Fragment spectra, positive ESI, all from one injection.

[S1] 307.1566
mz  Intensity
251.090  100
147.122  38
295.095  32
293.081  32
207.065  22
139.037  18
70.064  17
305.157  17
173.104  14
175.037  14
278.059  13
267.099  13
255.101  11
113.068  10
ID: By mass alone: 147.122 C5H15N4O+, 70.064 C4H8N+. Often a marker: 70.064 (proline immonium); isomers are possible. RT = 2.8 min

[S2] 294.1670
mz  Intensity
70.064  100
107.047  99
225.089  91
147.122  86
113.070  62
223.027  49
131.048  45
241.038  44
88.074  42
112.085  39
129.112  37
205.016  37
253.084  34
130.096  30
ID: Best ion formula, uncertain: C16H24NO4+. This ion alone may not settle the call. RT = 2.6 min

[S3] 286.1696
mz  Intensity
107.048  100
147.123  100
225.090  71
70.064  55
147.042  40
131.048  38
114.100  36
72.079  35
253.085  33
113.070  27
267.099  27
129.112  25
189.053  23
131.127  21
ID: Reads as metal adduct ion. RT = 2.7 min

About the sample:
Species: Homo sapiens
MS platform: maXis
Preparation in this study: Fecal extracts analysed by C18 reversed-phase UHPLC coupled to a high-resolution Q-Exactive mass spectrometer.
Material: feces
Clinical group: inflammatory bowel disease
Study: IBD Severity Part 2 Human Samples
Keywords: Human, IBD, Fecal, Serum
Accession: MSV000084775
